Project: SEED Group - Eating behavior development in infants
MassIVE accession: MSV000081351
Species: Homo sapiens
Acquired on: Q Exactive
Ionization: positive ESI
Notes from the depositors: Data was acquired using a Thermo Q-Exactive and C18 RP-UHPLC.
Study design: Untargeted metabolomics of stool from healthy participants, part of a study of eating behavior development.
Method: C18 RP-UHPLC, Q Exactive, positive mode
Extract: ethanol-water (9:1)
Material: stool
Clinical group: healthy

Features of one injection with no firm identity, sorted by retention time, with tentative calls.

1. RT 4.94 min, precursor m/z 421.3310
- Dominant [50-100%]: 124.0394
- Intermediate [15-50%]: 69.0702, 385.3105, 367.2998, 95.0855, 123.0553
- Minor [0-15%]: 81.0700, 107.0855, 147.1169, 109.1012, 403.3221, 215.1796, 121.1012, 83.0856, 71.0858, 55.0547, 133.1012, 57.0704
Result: Ion formula C26H45O4+; adduct and structure open. Likely class: Steroids and steroid derivatives. This scan alone may not settle the call.
Annotated peaks: 55.0547: C4H7+; 57.0704: C4H9+; 69.0702: C5H9+; 71.0858: C5H11+; 81.0700: C6H9+; 83.0856: C6H11+; 95.0855: C7H11+; 107.0855: C8H11+; 109.1012: C8H13+; 121.1012: C9H13+; 133.1012: C10H13+; 147.1169: C11H15+; 215.1796: C16H23+; 367.2998: C26H39O+ (3 H2O lost); 385.3105: C26H41O2+ (2 H2O lost); 403.3221: C26H43O3+ (H2O lost)

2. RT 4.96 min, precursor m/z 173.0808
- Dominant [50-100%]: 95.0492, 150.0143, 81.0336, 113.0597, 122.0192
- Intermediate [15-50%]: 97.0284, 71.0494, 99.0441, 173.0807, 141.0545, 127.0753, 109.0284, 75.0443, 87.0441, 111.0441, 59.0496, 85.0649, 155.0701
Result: Precursor loses H2O to 155.0701, CH4O to 141.0545, CH2O2 to 127.0753, C2H4O2 to 113.0597. Low-mass fragments fit 111.0441 C6H7O2+, 99.0441 C5H7O2+, 97.0284 C5H5O2+, 95.0492 C6H7O+, 87.0441 C4H7O2+, 85.0649 C5H9O+, 81.0336 C5H5O+, 75.0443 C3H7O2+, 71.0494 C4H7O+, 59.0496 C3H7O+.

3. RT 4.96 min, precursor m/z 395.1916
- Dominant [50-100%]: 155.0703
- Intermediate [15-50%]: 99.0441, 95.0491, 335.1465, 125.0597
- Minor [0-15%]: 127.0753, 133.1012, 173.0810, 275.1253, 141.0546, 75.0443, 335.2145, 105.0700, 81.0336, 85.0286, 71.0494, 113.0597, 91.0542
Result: C17H31O10+; most likely C17H30O10 as [M+H]+. No structure assigned.
Chance of each structure for C17H30O10 [M+H]+: COCC1OC(OC2C3COC(O3)C(OC)C2OC)C(OC)C(OC)C1O (in silico) 0.10; COCC1OC(OC2C3COC(O3)C(O)C2OC)C(OC)C(OC)C1OC (in silico) 0.03; COCC1OC(OC2C=C(OC)C(O)OC2CO)C(OC)C(OC)C1OC 0.03; COCC1OC(OC2C3COC(O3)C(OC)C2OC)C(O)C(OC)C1OC (in silico) 0.03; other 0.81
Annotated peaks: 71.0494: C4H7O+; 75.0443: C3H7O2+; 81.0336: C5H5O+; 85.0286: C4H5O2+; 95.0491: C6H7O+; 99.0441: C5H7O2+; 105.0700: C8H9+; 113.0597: C6H9O2+; 125.0597: C7H9O2+; 127.0753: C7H11O2+; 133.1012: C10H13+; 141.0546: C7H9O3+; 155.0703: C8H11O3+; 173.0810: C8H13O4+

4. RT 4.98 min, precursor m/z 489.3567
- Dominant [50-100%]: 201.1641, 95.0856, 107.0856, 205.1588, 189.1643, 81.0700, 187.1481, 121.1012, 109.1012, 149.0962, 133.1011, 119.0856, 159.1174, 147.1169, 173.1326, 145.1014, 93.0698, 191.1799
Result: [M+H]+ of C30H48O5; probably euscaphic acid, CC1CCC2(C(=O)O)CCC3(C)C(=CCC4C5(C)CC(O)C(O)C(C)(C)C5CCC43C)C2C1(C)O or a near isomer. Likely class: Prenol lipids.
Chance of each structure for C30H48O5 [M+H]+: euscaphic acid, CC1CCC2(C(=O)O)CCC3(C)C(=CCC4C5(C)CC(O)C(O)C(C)(C)C5CCC43C)C2C1(C)O 0.46; Asiatic Acid, CC1CCC2(C(=O)O)CCC3(C)C(=CCC4C5(C)CC(O)C(O)C(C)(CO)C5CCC43C)C2C1C 0.11; CC1CCC2(C(=O)O)CCC3(C)C(=CCC4C5(C)C(O)C(O)C(O)C(C)(C)C5CCC43C)C2C1C 0.06; uncaric acid, CC1CCC2(C(=O)O)CCC3(C)C(=CCC4C5(C)CCC(O)C(C)(C)C5C(O)CC43C)C2C1(C)O 0.05; arjunic acid, CC1(C)CCC2(C(=O)O)CCC3(C)C(=CCC4C5(C)CC(O)C(O)C(C)(C)C5CCC43C)C2C1O 0.05; other 0.27
Annotated peaks: 81.0700: C6H9+; 93.0698: C7H9+; 95.0856: C7H11+; 107.0856: C8H11+; 109.1012: C8H13+; 119.0856: C9H11+; 121.1012: C9H13+; 133.1011: C10H13+; 145.1014: C11H13+; 147.1169: C11H15+; 149.0962: C10H13O+; 159.1174: C12H15+; 173.1326: C13H17+; 187.1481: C14H19+; 189.1643: C14H21+; 191.1799: C14H23+; 201.1641: C15H21+; 205.1588: C14H21O+

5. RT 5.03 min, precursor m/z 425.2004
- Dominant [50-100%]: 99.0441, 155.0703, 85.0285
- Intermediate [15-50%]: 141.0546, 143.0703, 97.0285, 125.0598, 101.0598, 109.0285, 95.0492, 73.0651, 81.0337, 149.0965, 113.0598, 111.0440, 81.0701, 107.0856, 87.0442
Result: Ion formula probably C18H33O11+.
Annotated peaks: 73.0651: C4H9O+; 81.0337: C5H5O+; 81.0701: C6H9+; 85.0285: C4H5O2+; 87.0442: C4H7O2+; 95.0492: C6H7O+; 97.0285: C5H5O2+; 99.0441: C5H7O2+; 101.0598: C5H9O2+; 107.0856: C8H11+; 109.0285: C6H5O2+; 111.0440: C6H7O2+; 113.0598: C6H9O2+; 125.0598: C7H9O2+; 141.0546: C7H9O3+; 143.0703: C7H11O3+; 149.0965: C10H13O+; 155.0703: C8H11O3+

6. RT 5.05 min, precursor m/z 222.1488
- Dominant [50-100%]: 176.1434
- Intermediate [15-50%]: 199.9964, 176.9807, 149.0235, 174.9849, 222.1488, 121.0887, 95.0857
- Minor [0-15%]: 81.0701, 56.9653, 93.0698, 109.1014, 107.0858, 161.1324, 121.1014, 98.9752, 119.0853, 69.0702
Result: Ion formula probably C13H20NO2+. The call may need more than this one scan.
Annotated peaks: 69.0702: C5H9+; 81.0701: C6H9+; 93.0698: C7H9+; 95.0857: C7H11+; 107.0858: C8H11+; 109.1014: C8H13+; 119.0853: C9H11+; 121.0887: C8H11N+•; 121.1014: C9H13+; 161.1324: C12H17+ (CH3NO2 lost); 176.1434: C12H18N+ (CH2O2 lost); 222.1488: precursor

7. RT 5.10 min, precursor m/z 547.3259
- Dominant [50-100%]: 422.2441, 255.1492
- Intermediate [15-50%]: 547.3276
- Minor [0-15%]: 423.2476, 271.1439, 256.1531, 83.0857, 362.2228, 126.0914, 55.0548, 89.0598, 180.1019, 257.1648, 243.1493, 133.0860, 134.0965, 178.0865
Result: C32H43N4O4+; most likely C32H42N4O4 as [M+H]+. No structure assigned. Likely class: Tetrapyrroles and derivatives.
Annotated peaks: 255.1492: C16H19N2O+; 271.1439: C16H19N2O2+; 422.2441: C25H32N3O3+; 547.3276: precursor

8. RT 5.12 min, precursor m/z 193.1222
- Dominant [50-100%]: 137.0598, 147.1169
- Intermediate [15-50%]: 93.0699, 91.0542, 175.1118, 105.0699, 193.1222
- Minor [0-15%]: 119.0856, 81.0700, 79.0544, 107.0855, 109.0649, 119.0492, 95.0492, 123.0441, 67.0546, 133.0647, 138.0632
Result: Tentatively Senkyunolide A, CCCCC1OC(=O)C2=C1CCC=C2 (C12H16O2, [M+H]+).
Chance of each structure for C12H16O2 [M+H]+: Senkyunolide A, CCCCC1OC(=O)C2=C1CCC=C2 0.59; other 0.41
Annotated peaks: 67.0546: C5H7+; 79.0544: C6H7+; 81.0700: C6H9+; 91.0542: C7H7+; 93.0699: C7H9+; 95.0492: C6H7O+ (C6H10O lost); 105.0699: C8H9+ (C4H8O2 lost); 107.0855: C8H11+ (C4H6O2 lost); 109.0649: C7H9O+ (C5H8O lost); 119.0492: C8H7O+ (C4H10O lost); 119.0856: C9H11+ (C3H6O2 lost); 123.0441: C7H7O2+ (C5H10 lost); 133.0647: C9H9O+ (C3H8O lost); 137.0598: C8H9O2+ (C4H8 lost); 147.1169: C11H15+ (CH2O2 lost); 175.1118: C12H15O+ (H2O lost); 193.1222: precursor

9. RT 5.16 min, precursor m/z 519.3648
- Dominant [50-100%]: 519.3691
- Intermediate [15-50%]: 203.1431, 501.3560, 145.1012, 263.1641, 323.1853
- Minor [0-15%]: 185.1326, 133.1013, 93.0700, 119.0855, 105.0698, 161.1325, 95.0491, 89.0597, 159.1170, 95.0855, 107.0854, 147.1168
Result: Tentative formulas, best first: C29H52NaO6+ (100% of fragment height). Precursor loses H2O to 501.3560. Low-mass fragments fit 161.1325 C12H17+, 159.1170 C12H15+, 147.1168 C11H15+, 145.1012 C11H13+, 133.1013 C10H13+, 119.0855 C9H11+, 107.0854 C8H11+, 105.0698 C8H9+, 95.0855 C7H11+, 93.0700 C7H9+, 89.0597 C4H9O2+. Often a marker: 89.0597 (polyethylene glycol unit); isomers are possible.

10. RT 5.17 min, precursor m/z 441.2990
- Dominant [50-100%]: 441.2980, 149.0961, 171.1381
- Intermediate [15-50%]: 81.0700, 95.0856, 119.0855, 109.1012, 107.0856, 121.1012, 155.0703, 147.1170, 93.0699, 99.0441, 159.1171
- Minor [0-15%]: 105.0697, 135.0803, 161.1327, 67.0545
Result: Tentatively Maxacalcitol, C=C1C(=CC=C2CCCC3(C)C2CCC3C(C)OCCC(C)(C)O)CC(O)CC1O (C26H42O4, [M+Na]+).
Chance of each structure for C26H42O4 [M+Na]+: Maxacalcitol, C=C1C(=CC=C2CCCC3(C)C2CCC3C(C)OCCC(C)(C)O)CC(O)CC1O 0.55; CCC1C(=O)C2C3CCC(C(C)CCC(=O)O)C3(C)CCC2C2(C)CCC(O)CC12 0.09; C=C1C(=CC=C2CCCC3(C)C2CCC3C(C)COCC(C)(C)O)CC(O)CC1O 0.05; CC1OC(O)C2C1C(O)CC1C3(C)CCC4C(C)(C)CCCC4(C)C3CC(=O)C21C 0.04; other 0.27
Annotated peaks: 67.0545: C5H7+; 81.0700: C6H9+; 93.0699: C7H9+; 95.0856: C7H11+; 99.0441: C5H7O2+; 105.0697: C8H9+; 107.0856: C8H11+; 109.1012: C8H13+; 119.0855: C9H11+; 121.1012: C9H13+; 135.0803: C9H11O+; 147.1170: C11H15+; 149.0961: C10H13O+; 155.0703: C8H11O3+; 159.1171: C12H15+; 161.1327: C12H17+; 171.1381: C10H19O2+; 441.2980: precursor

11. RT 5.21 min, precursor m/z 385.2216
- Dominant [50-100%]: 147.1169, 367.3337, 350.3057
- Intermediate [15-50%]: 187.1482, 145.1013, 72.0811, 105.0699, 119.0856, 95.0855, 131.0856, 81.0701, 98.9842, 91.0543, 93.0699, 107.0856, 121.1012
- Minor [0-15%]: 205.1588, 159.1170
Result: C20H33O7+; most likely C20H32O7 as [M+H]+. No structure assigned.
Annotated peaks: 81.0701: C6H9+; 91.0543: C7H7+; 93.0699: C7H9+; 95.0855: C7H11+; 105.0699: C8H9+; 107.0856: C8H11+; 119.0856: C9H11+; 121.1012: C9H13+; 131.0856: C10H11+; 145.1013: C11H13+; 147.1169: C11H15+; 159.1170: C12H15+; 187.1482: C14H19+; 205.1588: C14H21O+

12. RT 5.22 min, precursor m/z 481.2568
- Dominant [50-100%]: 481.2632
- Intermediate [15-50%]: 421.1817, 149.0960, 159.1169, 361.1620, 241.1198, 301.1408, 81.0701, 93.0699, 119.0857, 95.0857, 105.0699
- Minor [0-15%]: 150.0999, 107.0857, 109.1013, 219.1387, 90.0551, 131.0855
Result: Low-mass fragments fit 159.1169 C12H15+, 131.0855 C10H11+, 119.0857 C9H11+, 109.1013 C8H13+, 107.0857 C8H11+, 105.0699 C8H9+, 95.0857 C7H11+, 93.0699 C7H9+, 90.0551 C3H8NO2+, 81.0701 C6H9+.

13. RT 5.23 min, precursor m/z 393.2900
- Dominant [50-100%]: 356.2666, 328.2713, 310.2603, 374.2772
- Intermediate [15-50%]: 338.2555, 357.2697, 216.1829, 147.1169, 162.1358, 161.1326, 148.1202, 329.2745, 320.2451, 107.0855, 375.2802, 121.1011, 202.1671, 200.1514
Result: Low-mass fragments fit 161.1326 C12H17+, 147.1169 C11H15+, 121.1011 C9H13+, 107.0855 C8H11+.

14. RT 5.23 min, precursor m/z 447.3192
- Dominant [50-100%]: 447.3193, 133.0648
- Intermediate [15-50%]: 297.1328
- Minor [0-15%]: 429.2976, 428.2833, 271.2053, 272.2083, 411.2899, 279.1225, 107.0855, 153.0999, 253.1952, 81.0335, 151.0753, 99.0442, 95.0855, 129.0545, 109.1013
Result: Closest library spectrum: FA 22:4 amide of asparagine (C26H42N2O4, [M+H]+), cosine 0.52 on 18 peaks; too weak to name it. Low-mass fragments fit 107.0855 C8H11+.

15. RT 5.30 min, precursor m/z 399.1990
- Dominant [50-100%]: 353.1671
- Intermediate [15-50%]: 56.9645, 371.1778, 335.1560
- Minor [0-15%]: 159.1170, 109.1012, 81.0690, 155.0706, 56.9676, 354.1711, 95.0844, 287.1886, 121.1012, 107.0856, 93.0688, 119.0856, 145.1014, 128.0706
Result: Low-mass fragments fit 159.1170 C12H15+, 155.0706 C8H11O3+, 145.1014 C11H13+, 121.1012 C9H13+, 119.0856 C9H11+, 109.1012 C8H13+, 107.0856 C8H11+, 81.0690 C6H9+.
